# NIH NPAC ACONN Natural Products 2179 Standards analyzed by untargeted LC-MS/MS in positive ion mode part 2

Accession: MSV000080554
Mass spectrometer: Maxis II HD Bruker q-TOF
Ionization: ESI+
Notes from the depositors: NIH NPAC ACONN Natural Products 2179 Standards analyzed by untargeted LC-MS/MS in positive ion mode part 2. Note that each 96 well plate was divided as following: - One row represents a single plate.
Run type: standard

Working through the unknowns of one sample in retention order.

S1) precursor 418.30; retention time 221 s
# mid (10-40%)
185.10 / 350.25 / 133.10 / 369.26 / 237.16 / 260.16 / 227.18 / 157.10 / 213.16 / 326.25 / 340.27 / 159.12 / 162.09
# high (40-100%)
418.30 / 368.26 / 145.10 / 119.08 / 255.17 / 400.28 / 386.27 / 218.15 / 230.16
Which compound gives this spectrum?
[M+H]+ of C25H39NO4; probably COC1CC(=O)C23C(=O)NC(CC(C)C)C2C(C)C(C)=CC3C=C(C)CCCC1O or a near isomer.
Possible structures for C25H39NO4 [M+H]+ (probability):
22% COC1CC(=O)C23C(=O)NC(CC(C)C)C2C(C)C(C)=CC3C=C(C)CCCC1O
78% none of these

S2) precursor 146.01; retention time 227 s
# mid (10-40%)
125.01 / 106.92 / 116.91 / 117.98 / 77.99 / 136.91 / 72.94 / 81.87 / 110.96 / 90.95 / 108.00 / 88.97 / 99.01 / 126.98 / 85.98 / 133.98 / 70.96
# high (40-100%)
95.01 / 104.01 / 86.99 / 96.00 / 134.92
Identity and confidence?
Likely inorganic or metal-containing ion. A better scan would help confirm this.

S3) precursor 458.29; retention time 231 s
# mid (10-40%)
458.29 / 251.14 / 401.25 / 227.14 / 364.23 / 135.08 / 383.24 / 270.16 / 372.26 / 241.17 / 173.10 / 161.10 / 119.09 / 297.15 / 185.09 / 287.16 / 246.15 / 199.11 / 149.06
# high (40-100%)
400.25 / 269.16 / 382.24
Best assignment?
Ion formula probably C27H40NO5+.

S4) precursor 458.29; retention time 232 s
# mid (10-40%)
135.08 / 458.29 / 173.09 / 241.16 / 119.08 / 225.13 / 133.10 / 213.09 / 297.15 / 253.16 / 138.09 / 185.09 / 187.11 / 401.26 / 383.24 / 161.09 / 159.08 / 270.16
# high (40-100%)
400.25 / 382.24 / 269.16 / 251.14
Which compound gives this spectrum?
Ion formula probably C27H40NO5+.

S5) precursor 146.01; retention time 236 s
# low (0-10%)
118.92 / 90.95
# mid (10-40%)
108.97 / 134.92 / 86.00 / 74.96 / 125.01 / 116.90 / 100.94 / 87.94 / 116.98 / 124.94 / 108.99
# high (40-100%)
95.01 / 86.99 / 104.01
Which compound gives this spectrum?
Likely inorganic or metal-containing ion. A better scan would help confirm this.

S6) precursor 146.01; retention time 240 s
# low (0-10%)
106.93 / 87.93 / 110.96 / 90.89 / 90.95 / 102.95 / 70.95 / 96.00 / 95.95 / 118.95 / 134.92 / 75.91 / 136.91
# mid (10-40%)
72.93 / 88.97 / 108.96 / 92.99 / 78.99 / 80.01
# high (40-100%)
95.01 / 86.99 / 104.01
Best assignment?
Likely inorganic or metal-containing ion. A better scan would help confirm this.

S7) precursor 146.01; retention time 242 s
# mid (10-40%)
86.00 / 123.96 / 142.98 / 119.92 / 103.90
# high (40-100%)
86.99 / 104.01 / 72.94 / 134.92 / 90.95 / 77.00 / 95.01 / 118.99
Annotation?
Likely inorganic or metal-containing ion. A better scan would help confirm this.

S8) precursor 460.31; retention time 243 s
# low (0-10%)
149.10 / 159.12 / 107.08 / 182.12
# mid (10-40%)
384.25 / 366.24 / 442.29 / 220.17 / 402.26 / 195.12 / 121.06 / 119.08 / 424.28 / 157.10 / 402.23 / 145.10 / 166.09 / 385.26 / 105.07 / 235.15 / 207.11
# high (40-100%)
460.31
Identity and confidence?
Ion formula probably C27H42NO5+.

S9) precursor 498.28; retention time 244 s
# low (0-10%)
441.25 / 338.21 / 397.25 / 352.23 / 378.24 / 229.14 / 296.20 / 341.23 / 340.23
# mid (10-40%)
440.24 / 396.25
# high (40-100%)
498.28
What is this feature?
[M+Na]+ of C27H41NO6, probably CC1=CC2C=C(C)C(C)C3C(CC(C)C)NC(=O)C23OC(=O)CC2OC(C)(C)OC2C(O)CC1. Likely class: Macrolides and analogues.
Possible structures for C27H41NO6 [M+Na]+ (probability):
83% CC1=CC2C=C(C)C(C)C3C(CC(C)C)NC(=O)C23OC(=O)CC2OC(C)(C)OC2C(O)CC1
17% none of these

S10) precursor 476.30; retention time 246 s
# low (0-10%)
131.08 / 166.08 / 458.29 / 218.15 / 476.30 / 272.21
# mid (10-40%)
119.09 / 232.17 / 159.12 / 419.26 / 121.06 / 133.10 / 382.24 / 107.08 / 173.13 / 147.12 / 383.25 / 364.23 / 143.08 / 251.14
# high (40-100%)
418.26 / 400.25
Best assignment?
[M+H]+ of C27H41NO6, probably CC1=CC2C=C(C)C(C)C3C(CC(C)C)NC(=O)C23OC(=O)CC2OC(C)(C)OC2C(O)CC1.
Possible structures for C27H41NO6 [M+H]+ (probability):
81% CC1=CC2C=C(C)C(C)C3C(CC(C)C)NC(=O)C23OC(=O)CC2OC(C)(C)OC2C(O)CC1
19% none of these

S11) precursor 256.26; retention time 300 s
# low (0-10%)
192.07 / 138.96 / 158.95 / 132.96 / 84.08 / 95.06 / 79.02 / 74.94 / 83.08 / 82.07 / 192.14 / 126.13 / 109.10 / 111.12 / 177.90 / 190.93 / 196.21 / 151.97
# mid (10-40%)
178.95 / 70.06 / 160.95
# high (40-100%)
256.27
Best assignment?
Ion formula probably C16H34NO+. A better scan would help confirm this.

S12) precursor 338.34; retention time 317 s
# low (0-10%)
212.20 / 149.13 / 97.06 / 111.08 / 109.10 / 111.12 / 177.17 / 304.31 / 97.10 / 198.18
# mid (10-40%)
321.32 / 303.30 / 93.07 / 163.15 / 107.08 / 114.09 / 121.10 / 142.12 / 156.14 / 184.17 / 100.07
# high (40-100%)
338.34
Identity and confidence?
C22H44NO+; most likely C22H43NO as [M+H]+. No structure assigned.

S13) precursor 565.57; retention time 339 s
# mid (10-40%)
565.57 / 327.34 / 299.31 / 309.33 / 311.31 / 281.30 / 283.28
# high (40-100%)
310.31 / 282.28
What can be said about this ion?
[M+H]+ of C36H72N2O2; probably N-[2-(hexadecanoylamino)ethyl]octadecanamide, CCCCCCCCCCCCCCCCCC(=O)NCCNC(=O)CCCCCCCCCCCCCCC or a near isomer.
Possible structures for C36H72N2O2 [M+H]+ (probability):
73% N-[2-(hexadecanoylamino)ethyl]octadecanamide, CCCCCCCCCCCCCCCCCC(=O)NCCNC(=O)CCCCCCCCCCCCCCC
27% none of these

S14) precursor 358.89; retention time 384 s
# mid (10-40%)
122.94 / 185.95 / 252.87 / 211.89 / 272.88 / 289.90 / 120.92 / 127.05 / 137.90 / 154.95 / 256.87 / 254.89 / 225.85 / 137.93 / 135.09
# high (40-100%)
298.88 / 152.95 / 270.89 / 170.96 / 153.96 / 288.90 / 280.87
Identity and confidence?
Likely inorganic or metal-containing ion. A better scan would help confirm this.

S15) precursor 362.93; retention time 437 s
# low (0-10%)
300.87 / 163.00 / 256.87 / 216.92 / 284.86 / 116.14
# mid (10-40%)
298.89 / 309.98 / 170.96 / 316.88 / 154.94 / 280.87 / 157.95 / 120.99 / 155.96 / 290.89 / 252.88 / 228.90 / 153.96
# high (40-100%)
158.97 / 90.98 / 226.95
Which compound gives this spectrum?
Likely inorganic or metal-containing ion. A better scan would help confirm this.

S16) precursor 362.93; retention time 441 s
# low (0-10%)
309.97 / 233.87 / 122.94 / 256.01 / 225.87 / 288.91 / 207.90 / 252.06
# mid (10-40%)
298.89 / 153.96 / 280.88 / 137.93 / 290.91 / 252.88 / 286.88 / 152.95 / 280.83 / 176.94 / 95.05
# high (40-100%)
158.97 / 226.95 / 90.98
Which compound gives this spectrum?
Likely inorganic or metal-containing ion. A better scan would help confirm this.

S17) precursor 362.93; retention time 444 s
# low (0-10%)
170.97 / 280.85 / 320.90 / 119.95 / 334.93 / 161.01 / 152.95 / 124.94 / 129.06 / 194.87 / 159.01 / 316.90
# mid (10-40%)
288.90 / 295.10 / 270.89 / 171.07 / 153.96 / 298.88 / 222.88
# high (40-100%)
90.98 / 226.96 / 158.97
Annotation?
Likely inorganic or metal-containing ion. A better scan would help confirm this.

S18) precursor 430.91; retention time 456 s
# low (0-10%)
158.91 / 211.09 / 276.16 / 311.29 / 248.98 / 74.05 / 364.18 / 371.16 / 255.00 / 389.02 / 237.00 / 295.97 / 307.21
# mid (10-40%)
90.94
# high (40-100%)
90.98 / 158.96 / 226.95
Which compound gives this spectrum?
Likely inorganic or metal-containing ion.

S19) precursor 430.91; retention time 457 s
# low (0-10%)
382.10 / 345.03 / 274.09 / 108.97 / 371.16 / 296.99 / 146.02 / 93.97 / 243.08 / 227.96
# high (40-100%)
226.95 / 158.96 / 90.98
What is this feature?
Likely inorganic or metal-containing ion.

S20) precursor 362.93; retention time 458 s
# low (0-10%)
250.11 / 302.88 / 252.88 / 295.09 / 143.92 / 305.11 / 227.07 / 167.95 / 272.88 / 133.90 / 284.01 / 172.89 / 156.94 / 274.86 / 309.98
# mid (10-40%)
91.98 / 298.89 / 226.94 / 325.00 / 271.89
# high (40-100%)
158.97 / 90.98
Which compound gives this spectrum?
Likely inorganic or metal-containing ion. A better scan would help confirm this.

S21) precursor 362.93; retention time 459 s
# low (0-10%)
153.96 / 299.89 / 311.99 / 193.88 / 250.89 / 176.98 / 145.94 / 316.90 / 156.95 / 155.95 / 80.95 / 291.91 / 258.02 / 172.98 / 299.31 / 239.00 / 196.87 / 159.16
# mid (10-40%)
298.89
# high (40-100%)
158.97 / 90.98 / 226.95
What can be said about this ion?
Likely inorganic or metal-containing ion.

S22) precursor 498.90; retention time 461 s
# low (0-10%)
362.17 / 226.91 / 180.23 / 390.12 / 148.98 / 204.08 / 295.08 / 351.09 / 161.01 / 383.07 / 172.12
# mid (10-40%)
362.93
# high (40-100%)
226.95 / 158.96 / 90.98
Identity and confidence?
Likely salt cluster ion: C7H3O10F6Na6+.
